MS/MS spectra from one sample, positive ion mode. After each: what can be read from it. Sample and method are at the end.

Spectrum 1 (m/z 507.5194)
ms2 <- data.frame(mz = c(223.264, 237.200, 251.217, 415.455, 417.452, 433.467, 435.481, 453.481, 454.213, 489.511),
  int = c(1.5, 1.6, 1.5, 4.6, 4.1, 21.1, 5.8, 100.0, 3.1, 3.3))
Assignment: Best ion formula, uncertain: C34H67O2+. This scan alone may not settle the call. RT = 3995 s

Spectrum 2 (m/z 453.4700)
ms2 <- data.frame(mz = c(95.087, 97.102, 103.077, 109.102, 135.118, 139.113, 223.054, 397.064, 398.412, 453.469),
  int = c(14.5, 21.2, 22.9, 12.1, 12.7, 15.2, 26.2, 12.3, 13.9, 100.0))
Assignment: Best ion formula, uncertain: C30H61O2+. Class: Fatty Acyls. (p = 0.81). RT = 3996 s

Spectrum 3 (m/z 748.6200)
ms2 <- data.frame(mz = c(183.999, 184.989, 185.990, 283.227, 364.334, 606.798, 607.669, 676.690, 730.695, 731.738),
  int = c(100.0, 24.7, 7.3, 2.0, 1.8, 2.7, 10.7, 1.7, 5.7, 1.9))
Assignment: Ion formula C42H87NO7P+; adduct and structure open. This scan alone may not settle the call. RT = 4017 s

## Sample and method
Species: Mus musculus
Mass spectrometer: LTQ Orbitrap Velos
Study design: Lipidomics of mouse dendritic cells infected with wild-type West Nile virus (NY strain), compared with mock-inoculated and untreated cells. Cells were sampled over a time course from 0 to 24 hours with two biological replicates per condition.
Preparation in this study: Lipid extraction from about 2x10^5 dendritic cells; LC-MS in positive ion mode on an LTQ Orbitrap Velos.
This injection: material: dendritic cells; treatment: untreated; method: lipidomics, positive mode, LTQ Orbitrap Velos; time: 0 h
Data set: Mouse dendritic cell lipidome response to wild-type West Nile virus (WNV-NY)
